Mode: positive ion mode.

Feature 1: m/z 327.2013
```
87.0442: 432 (C4H7O2+)
89.0597: 10000 (C4H9O2+)
107.0703: 201
109.0646: 228
133.0858: 6055 (C6H13O3+ loss of C8H18O5)
161.0972: 209
175.0752: 271
177.1121: 1214 (C8H17O4+ loss of C6H14O4)
217.0898: 222
239.1540: 230
245.1221: 209
263.0963: 342
283.1513: 279
309.0988: 565
309.1291: 320
309.1552: 303
309.1920: 283
327.2037: 2783 (C14H31O8+ (precursor))
```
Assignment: Tentatively heptaethylene glycol, OCCOCCOCCOCCOCCOCCOCCO or a related isomer (C14H30O8, [M+H]+). Observed at 201 s.
Structure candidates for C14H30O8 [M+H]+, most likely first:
heptaethylene glycol, OCCOCCOCCOCCOCCOCCOCCO 0.14
other 0.86

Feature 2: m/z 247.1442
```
85.0284: 5054 (C4H5O2+ loss of C10H14N2)
85.0648: 158
86.0317: 2330
95.0491: 136
99.0440: 207 (C5H7O2+ loss of C9H12N2)
123.0439: 162
134.0598: 331 (C8H8NO+ loss of C6H11NO)
145.1046: 119
154.0945: 102
187.0978: 332
188.0996: 1064
191.0821: 121
194.1251: 101
201.1390: 315 (C13H17N2+ loss of CH2O2)
212.1366: 160
213.9929: 261
219.1157: 145
219.1490: 600 (C13H19N2O+ loss of CO)
229.0165: 1160
229.0632: 172
229.0974: 693
229.1338: 854 (C14H17N2O+ loss of H2O)
247.1448: 10000 (C14H19N2O2+ (precursor))
```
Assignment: Composition C14H19N2O2+; not identified further. A better scan would help confirm this. Observed at 210 s.

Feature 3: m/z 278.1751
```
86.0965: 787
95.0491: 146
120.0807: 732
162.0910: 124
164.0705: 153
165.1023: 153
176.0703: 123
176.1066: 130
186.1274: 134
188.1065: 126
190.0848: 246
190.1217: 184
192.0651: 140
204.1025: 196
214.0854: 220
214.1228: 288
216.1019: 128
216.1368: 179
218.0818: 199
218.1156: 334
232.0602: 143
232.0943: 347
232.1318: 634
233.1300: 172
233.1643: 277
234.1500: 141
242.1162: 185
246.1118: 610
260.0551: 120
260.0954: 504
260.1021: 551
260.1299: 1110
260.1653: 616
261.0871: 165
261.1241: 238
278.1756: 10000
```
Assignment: Best ion formula, uncertain: C16H24NO3+. Observed at 211 s.

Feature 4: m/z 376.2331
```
81.0701: 260
95.0855: 724 (C7H11+)
123.0803: 257
144.1018: 1049 (C7H14NO2+)
236.1492: 10000 (C10H22NO5+ loss of C8H12O2)
340.2117: 1954 (C18H30NO5+ loss of 2 H2O)
358.1278: 326
358.1740: 234
358.2224: 5776 (C18H32NO6+ loss of H2O)
376.2322: 7637 (C18H34NO7+ (precursor))
```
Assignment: Tentatively the lipid LDGTS 8:1;O (C18H33NO7, [M+H]+). Observed at 213 s.

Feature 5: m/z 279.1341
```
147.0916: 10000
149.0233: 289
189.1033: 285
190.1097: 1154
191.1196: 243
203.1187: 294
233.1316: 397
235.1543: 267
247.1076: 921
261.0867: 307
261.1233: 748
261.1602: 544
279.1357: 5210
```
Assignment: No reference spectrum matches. Formula candidates: C14H19N2O4+ (score 0.95, explains 53%). The first would be C14H18N2O4 as [M+H]+. Under C14H19N2O4+: main product ions: 261.1233 C14H17N2O3+, 247.1076 C13H15N2O3+, 147.0916 C9H11N2+. Mass differences fit C5H8O4 to 147.0916. Observed at 214 s.

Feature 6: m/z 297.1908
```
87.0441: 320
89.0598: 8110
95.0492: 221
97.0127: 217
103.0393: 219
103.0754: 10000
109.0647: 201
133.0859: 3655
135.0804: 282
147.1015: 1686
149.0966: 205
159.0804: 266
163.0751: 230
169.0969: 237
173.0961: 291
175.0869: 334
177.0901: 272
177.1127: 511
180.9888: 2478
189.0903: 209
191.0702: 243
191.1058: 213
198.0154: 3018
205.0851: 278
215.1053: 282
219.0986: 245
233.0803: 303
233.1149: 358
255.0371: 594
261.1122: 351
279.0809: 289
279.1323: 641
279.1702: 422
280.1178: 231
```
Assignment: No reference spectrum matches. Formula candidates: C13H29O7+ (score 0.59, explains 49%). The first would be C13H28O7 as [M+H]+. Under C13H29O7+: fragments: 177.1127 C8H17O4+, 147.1015 C7H15O3+, 133.0859 C6H13O3+, 103.0754 C5H11O2+, 89.0598 C4H9O2+. Observed at 221 s.

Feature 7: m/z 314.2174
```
89.0598: 6733 (C4H9O2+)
103.0754: 10000 (C5H11O2+)
133.0859: 4734 (C6H13O3+ loss of C7H19NO4)
147.1015: 3079 (C7H15O3+ loss of C6H17NO4)
177.1122: 1239
209.1385: 264
253.1647: 316
297.1909: 4626 (C13H29O7+ loss of NH3)
```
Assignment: [M+NH4]+ of C13H28O7, probably hexaethylene glycol monomethyl ether, COCCOCCOCCOCCOCCOCCO. Observed at 221 s.
Structure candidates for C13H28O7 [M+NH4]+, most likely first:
hexaethylene glycol monomethyl ether, COCCOCCOCCOCCOCCOCCO 0.80
other 0.20

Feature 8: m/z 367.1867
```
109.0649: 132 (C7H9O+)
121.0760: 408 (C7H9N2+)
123.0805: 116
135.0804: 117 (C9H11O+)
147.0919: 150 (C9H11N2+)
153.1023: 190 (C8H13N2O+)
173.0955: 136 (C12H13O+ loss of C6H14N2O5)
175.0750: 134 (C11H11O2+ loss of C7H16N2O4)
175.1114: 124 (C12H15O+ loss of C6H12N2O5)
187.1110: 140 (C13H15O+ loss of C5H12N2O5)
189.0882: 137
201.0892: 141
203.1064: 122 (C13H15O2+ loss of C5H12N2O4)
215.1062: 215 (C14H15O2+ loss of C4H12N2O4)
221.1290: 260 (C12H17N2O2+ loss of C6H10O4)
229.1212: 125
231.1499: 539 (C14H19N2O+ loss of C4H8O5)
233.1325: 165
243.1005: 198 (C15H15O3+ loss of C3H12N2O3)
257.1165: 211 (C16H17O3+ loss of C2H10N2O3)
261.1107: 152
275.1292: 126
285.1128: 245 (C17H17O4+ loss of CH10N2O2)
289.1115: 116
291.1701: 1102 (C16H23N2O3+ loss of C2H4O3)
303.1248: 319
307.1656: 234 (C16H23N2O4+ loss of C2H4O2)
321.1368: 210
323.1965: 742 (C17H27N2O4+ loss of CO2)
331.1207: 206
335.1236: 115
349.1349: 531
349.1762: 260 (C18H25N2O5+ loss of H2O)
350.1265: 160
350.1664: 124
367.1874: 10000 (C18H27N2O6+ (precursor))
```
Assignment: Best ion formula, uncertain: C18H27N2O6+. This ion alone may not settle the call. Observed at 223 s.

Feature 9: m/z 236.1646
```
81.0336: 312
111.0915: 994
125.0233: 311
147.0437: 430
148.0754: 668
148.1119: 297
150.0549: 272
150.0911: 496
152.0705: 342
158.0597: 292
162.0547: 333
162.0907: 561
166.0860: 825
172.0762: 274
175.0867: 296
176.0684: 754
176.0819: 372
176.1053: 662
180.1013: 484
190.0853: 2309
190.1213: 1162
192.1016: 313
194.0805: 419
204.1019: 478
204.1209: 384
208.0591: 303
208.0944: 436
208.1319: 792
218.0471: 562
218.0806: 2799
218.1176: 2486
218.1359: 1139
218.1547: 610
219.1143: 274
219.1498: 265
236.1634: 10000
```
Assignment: Best ion formula, uncertain: C14H22NO2+. Observed at 224 s.

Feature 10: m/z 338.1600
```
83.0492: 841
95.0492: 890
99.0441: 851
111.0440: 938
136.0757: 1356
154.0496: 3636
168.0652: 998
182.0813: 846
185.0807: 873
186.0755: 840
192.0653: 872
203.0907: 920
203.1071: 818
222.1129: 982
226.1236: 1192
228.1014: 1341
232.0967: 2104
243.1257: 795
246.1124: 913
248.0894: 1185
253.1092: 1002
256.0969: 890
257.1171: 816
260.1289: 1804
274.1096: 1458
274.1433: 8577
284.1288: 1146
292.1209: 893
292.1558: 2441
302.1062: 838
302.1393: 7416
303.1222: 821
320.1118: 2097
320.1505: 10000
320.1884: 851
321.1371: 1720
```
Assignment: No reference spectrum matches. No confident formula. Mass differences fit 2 H2O to 302.1393, 3 H2O to 284.1288, CH2O2 + H2O to 274.1433. By mass alone: 168.0652 C8H10NO3+, 154.0496 C7H8NO3+, 136.0757 C8H10NO+, 111.0440 C6H7O2+, 99.0441 C5H7O2+, 95.0492 C6H7O+, 83.0492 C5H7O+. Observed at 237 s.

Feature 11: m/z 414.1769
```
75.0443: 2859 (C3H7O2+)
83.0493: 254
85.0649: 479 (C5H9O+)
86.0965: 269
89.0597: 226
95.0491: 226
97.0648: 2275 (C6H9O+)
99.0441: 9717 (C5H7O2+)
101.0597: 2222 (C5H9O2+)
104.1068: 302
113.0597: 440 (C6H9O2+)
115.0754: 521 (C6H11O2+)
125.0597: 10000 (C7H9O2+)
129.0910: 882 (C7H13O2+)
145.0859: 1725 (C7H13O3+)
157.0860: 1842 (C8H13O3+)
184.0731: 352
189.1121: 1203 (C9H17O4+)
231.1013: 240
245.1160: 252
269.1120: 225
273.1063: 334
287.1212: 268
291.1162: 219
305.1310: 323
315.1150: 513
319.1093: 239
333.1246: 676
343.1083: 238
351.0977: 334
351.1347: 543
361.1182: 734
361.1583: 295
379.0911: 434
379.1280: 1187
397.1360: 640
```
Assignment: C19H28NO9+; most likely C19H24O9 as [M+NH4]+. No structure assigned. A better scan would help confirm this. Observed at 250 s.

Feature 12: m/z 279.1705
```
86.0965: 10000 (C5H12N+ loss of C10H11NO3)
120.0808: 577 (C8H10N+ loss of C7H13NO3)
166.0863: 750 (C9H12NO2+ loss of C6H11NO)
261.1218: 275
261.1604: 206
279.1733: 2717 (C15H23N2O3+ (precursor))
```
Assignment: Tentatively H-Leu-Phe-OH, CC(C)CC(N)C(=O)NC(Cc1ccccc1)C(=O)O or a related isomer (C15H22N2O3, [M+H]+). Observed at 256 s.
Structure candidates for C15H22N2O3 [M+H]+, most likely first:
H-Leu-Phe-OH, CC(C)CC(N)C(=O)NC(Cc1ccccc1)C(=O)O 0.27
H-Ile-Phe, CCC(C)C(N)C(=O)NC(Cc1ccccc1)C(=O)O 0.07
other 0.66

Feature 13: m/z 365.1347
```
123.0803: 499 (C8H11O+)
157.1011: 492 (C12H13+)
173.0960: 570 (C12H13O+ loss of C5H8N2O6)
187.1114: 662 (C13H15O+ loss of C4H6N2O6)
199.1115: 530 (C14H15O+ loss of C3H6N2O6)
203.1053: 509
213.1270: 687 (C15H17O+ loss of C2H4N2O6)
227.1066: 522 (C15H15O2+ loss of C2H6N2O5)
241.1222: 802 (C16H17O2+ loss of CH4N2O5)
245.0931: 3064
245.1175: 513 (C15H17O3+ loss of C2H4N2O4)
255.1381: 652
259.1057: 869
259.1339: 550
263.1027: 2537 (C13H15N2O4+ loss of C4H6O3)
273.0851: 513
273.1140: 558
273.1459: 466
283.1333: 665
287.1014: 2256
287.1310: 481
291.0970: 1191 (C14H15N2O5+ loss of C3H6O2)
301.1089: 748
301.1437: 1493
305.1129: 10000 (C15H17N2O5+ loss of C2H4O2)
315.0972: 844 (C16H15N2O5+ loss of CH6O2)
319.1199: 890
319.1582: 660
323.1235: 3687 (C15H19N2O6+ loss of C2H2O)
329.1407: 828
333.1078: 3242 (C16H17N2O6+ loss of CH4O)
333.1446: 709
347.1176: 1427
347.1523: 1552
348.1468: 584
365.1333: 7554 (C17H21N2O7+ (precursor))
```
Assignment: C17H21N2O7+; most likely C17H20N2O7 as [M+H]+. No structure assigned. Observed at 263 s.

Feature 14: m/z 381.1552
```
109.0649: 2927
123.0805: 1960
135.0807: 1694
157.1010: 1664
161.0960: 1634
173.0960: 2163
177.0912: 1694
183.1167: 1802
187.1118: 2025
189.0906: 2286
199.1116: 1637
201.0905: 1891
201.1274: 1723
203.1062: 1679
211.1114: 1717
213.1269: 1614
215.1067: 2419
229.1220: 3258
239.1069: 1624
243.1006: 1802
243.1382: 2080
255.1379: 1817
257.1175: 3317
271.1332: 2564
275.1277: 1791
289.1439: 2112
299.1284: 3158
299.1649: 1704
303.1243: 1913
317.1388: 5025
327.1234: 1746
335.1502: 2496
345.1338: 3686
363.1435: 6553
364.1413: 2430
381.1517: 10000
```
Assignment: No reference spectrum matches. Formula candidates: C19H25O8+ (score 0.79, explains 86%). The first would be C19H24O8 as [M+H]+. Under C19H25O8+: fragment formulas: 363.1435 C19H23O7+, 345.1338 C19H21O6+, 327.1234 C19H19O5+, 317.1388 C18H21O5+, 299.1284 C18H19O4+, 289.1439 C17H21O4+, 275.1277 C16H19O4+, 271.1332 C17H19O3+, 257.1175 C16H17O3+, 255.1379 C17H19O2+, 243.1382 C16H19O2+, 243.1006 C15H15O3+, 239.1069 C16H15O2+, 229.1220 C15H17O2+, 215.1067 C14H15O2+, 213.1269 C15H17O+, 211.1114 C15H15O+, 203.1062 C13H15O2+, 201.1274 C14H17O+, 201.0905 C13H13O2+, 199.1116 C14H15O+, 189.0906 C12H13O2+, 187.1118 C13H15O+, 183.1167 C14H15+, 177.0912 C11H13O2+, 173.0960 C12H13O+, 161.0960 C11H13O+, 157.1010 C12H13+, 135.0807 C9H11O+, 123.0805 C8H11O+, 109.0649 C7H9O+. Mass differences fit H2O to 363.1435, 2 H2O to 345.1338, CH2O2 to 335.1502, CH2O2 + H2O to 317.1388. Observed at 271 s.

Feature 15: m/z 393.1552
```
107.0856: 1634 (C8H11+)
109.0649: 1538 (C7H9O+)
135.0804: 2003 (C9H11O+)
173.0962: 1557 (C12H13O+)
175.0754: 1481 (C11H11O2+)
188.0342: 2921
189.0907: 1475 (C12H13O2+)
199.1115: 1621 (C14H15O+ loss of C6H10O7)
203.1061: 1440 (C13H15O2+ loss of C7H10O6)
206.0449: 2116
211.1119: 1429 (C15H15O+ loss of C5H10O7)
213.1268: 1518 (C15H17O+ loss of C5H8O7)
215.1065: 1543 (C14H15O2+ loss of C6H10O6)
220.0603: 1816
227.1067: 2167 (C15H15O2+ loss of C5H10O6)
241.1221: 2188 (C16H17O2+ loss of C4H8O6)
255.1378: 1633 (C17H19O2+ loss of C3H6O6)
265.1221: 1417 (C18H17O2+ loss of C2H8O6)
267.1384: 1395 (C18H19O2+ loss of C2H6O6)
269.1172: 2414 (C17H17O3+ loss of C3H8O5)
283.1329: 2630 (C18H19O3+ loss of C2H6O5)
287.1284: 2403 (C17H19O4+ loss of C3H6O4)
301.1441: 2076 (C18H21O4+ loss of C2H4O4)
311.1277: 3323 (C19H19O4+ loss of CH6O4)
311.1643: 1400
315.1237: 2168
329.1390: 4001 (C19H21O5+ loss of CH2O2 + H2O)
339.1229: 1515 (C20H19O5+ loss of 3 H2O)
347.1501: 3185
357.1337: 3964 (C20H21O6+ loss of 2 H2O)
357.1711: 1470
361.1384: 1800
375.1466: 7453
375.1875: 1787
376.1395: 1656
393.1565: 10000 (C20H25O8+ (precursor))
```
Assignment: C20H25O8+; most likely C20H24O8 as [M+H]+. No structure assigned. Observed at 279 s.

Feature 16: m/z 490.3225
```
87.0441: 779 (C4H7O2+)
89.0598: 8027 (C4H9O2+)
99.0442: 217
103.0754: 10000 (C5H11O2+)
107.0858: 240
109.0649: 284
117.0912: 309
125.0598: 209
131.0704: 265
133.0859: 6240 (C6H13O3+)
147.1016: 3904 (C7H15O3+)
177.1121: 1932 (C8H17O4+)
189.1269: 316
221.1381: 320
256.0138: 289
258.0124: 249
437.1429: 226
455.1397: 220
472.1601: 264
473.2954: 1276 (C21H45O11+ loss of NH3)
```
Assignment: [M+NH4]+ of C21H44O11, probably COCCOCCOCCOCCOCCOCCOCCOCCOCCOCCO. Observed at 281 s.
Structure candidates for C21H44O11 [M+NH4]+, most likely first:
COCCOCCOCCOCCOCCOCCOCCOCCOCCOCCO 0.75
other 0.25

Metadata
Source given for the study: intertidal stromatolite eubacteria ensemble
Acquired on: Q Exactive
Sample: site: S2; material: pool water (dissolved organic matter); setting: stromatolite barrage pool; extract: methanol (100%); method: C18 reverse phase, positive ESI, Q Exactive
Data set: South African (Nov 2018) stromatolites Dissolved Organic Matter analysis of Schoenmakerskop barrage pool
